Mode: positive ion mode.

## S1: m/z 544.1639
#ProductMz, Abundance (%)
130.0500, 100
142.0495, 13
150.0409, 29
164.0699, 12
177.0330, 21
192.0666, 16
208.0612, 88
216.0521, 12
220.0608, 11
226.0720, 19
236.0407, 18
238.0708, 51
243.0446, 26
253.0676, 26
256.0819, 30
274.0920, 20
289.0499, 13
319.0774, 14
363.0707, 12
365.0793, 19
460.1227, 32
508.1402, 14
Mass differences fit 2 H2O to 508.1402. Fragments with one fitting formula: 142.0495 C6H8NO3+, 130.0500 C5H8NO3+. No formula scored well. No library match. RT = 198 s

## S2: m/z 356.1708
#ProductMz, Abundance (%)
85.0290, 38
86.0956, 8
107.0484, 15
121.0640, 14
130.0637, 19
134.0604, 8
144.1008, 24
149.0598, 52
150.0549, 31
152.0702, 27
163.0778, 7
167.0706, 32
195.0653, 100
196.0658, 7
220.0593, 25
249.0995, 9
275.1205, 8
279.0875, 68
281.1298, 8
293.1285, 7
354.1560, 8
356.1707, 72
Ion C17H26NO7+, likely [M+H]+ of C17H25NO7; structure open. Confidence 0.80. RT = 197 s.
Annotated peaks: 85.0290: C4H5O2+; 86.0956: C5H12N+; 107.0484: C7H7O+; 121.0640: C8H9O+; 134.0604: C8H8NO+; 149.0598: C9H9O2+; 150.0549: C8H8NO2+; 152.0702: C8H10NO2+; 167.0706: C9H11O3+; 195.0653: C10H11O4+; 279.0875: C14H15O6+; 356.1707: precursor

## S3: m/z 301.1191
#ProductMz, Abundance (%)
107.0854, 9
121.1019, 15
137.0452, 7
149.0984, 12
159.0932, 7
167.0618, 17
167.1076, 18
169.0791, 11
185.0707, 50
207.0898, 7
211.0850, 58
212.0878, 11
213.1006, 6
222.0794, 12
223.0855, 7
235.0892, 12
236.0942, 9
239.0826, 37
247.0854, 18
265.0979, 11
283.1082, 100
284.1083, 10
Tentatively 3,4,5-trihydroxy-1-(9H-pyrido[3,4-b]indol-1-yl)pentan-1-one, O=C(CC(O)C(O)CO)c1nccc2c1[nH]c1ccccc12 (C16H16N2O4, [M+H]+). Likely class: Harmala alkaloids. Confidence 0.50. RT = 201 s.
Structure candidates for C16H16N2O4 [M+H]+, most likely first: 3,4,5-trihydroxy-1-(9H-pyrido[3,4-b]indol-1-yl)pentan-1-one, O=C(CC(O)C(O)CO)c1nccc2c1[nH]c1ccccc12 (50%); not listed (50%)
Annotated peaks: 107.0854: C8H11+; 121.1019: C9H13+; 185.0707: C11H9N2O+; 211.0850: C10H13NO4+•; 222.0794: C14H10N2O+•; 223.0855: C14H11N2O+; 239.0826: C14H11N2O2+; 247.0854: C16H11N2O+; 265.0979: C16H13N2O2+; 283.1082: C16H15N2O3+

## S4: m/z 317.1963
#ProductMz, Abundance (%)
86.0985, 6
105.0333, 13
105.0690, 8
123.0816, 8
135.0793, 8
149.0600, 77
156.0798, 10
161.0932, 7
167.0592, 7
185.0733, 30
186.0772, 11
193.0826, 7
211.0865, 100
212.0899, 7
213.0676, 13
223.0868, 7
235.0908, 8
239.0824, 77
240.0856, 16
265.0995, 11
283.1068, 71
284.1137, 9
No formula scored well. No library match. RT = 215 s

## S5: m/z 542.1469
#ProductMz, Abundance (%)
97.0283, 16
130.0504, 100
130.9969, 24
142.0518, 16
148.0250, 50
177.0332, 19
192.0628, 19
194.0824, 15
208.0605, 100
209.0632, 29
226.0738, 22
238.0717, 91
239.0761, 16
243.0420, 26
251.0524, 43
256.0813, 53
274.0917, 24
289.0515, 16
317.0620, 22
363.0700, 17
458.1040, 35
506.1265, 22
Mass differences fit 2 H2O to 506.1265. Fragments with one fitting formula: 130.0504 C5H8NO3+. Formula candidates: C27H28NO9S+ 0.31. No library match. RT = 190 s

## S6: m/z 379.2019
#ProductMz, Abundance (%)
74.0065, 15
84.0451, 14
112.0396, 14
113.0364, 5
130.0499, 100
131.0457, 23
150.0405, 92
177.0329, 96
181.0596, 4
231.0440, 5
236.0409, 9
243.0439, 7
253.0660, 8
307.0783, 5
Fragments with one fitting formula: 130.0499 C5H8NO3+, 112.0396 C5H6NO2+, 84.0451 C4H6NO+. No formula scored well. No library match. RT = 196 s

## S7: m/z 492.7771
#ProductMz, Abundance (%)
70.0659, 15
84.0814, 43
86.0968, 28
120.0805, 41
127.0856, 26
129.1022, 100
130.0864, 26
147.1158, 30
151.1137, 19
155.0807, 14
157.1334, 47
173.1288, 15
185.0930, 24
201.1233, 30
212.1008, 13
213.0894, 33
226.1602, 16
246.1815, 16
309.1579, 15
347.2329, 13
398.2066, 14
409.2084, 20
Fragments with one fitting formula: 120.0805 C8H10N+, 86.0968 C5H12N+, 84.0814 C5H10N+, 70.0659 C4H8N+. No formula scored well. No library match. RT = 208 s

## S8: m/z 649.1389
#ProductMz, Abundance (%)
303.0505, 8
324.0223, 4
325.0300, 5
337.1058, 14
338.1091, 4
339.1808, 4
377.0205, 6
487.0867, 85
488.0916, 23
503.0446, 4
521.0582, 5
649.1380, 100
Likely Quercetin-3,4'-O-di-beta-glucoside, O=c1c(OC2OC(CO)C(O)C(O)C2O)c(-c2ccc(OC3OC(CO)C(O)C(O)C3O)c(O)c2)oc2cc(O)cc(O)c12 or a close isomer (C27H30O17, [M+Na]+). Likely class: Flavonoids. Confidence 0.77. RT = 216 s.
Structure candidates for C27H30O17 [M+Na]+, most likely first: q-Gal-glu, O=c1c(OC2OC(CO)C(O)C(O)C2O)c(-c2ccc(O)c(O)c2)oc2cc(OC3OC(CO)C(O)C(O)C3O)cc(O)c12 (15%); Vicinin 2, O=c1cc(-c2ccc(O)cc2)oc2c(OC3OC(CO)C(O)C(O)C3O)c(O)c(OC3OC(CO)C(O)C(O)C3O)c(O)c12 (4%); Quercetin-3,4'-O-di-beta-glucoside, O=c1c(OC2OC(CO)C(O)C(O)C2O)c(-c2ccc(OC3OC(CO)C(O)C(O)C3O)c(O)c2)oc2cc(O)cc(O)c12 (3%); not listed (78%)
Annotated peaks: 303.0505: C15H11O7+; 377.0205: C9H13O16+; 503.0446: C20H16NaO14+; 521.0582: C22H17O15+; 649.1380: precursor

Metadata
Source given for the study: food metagenome
Instrument: maXis
Preparation in this study: Standard ethanol extraction; C18 reversed-phase UHPLC; Bruker maXis Impact Q-TOF, positive polarity LC-MS/MS.
Method: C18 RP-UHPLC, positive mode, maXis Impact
Extract: ethanol
Treatment: cooked
Project: GFOP - Food - Plate12 fruit vegetable
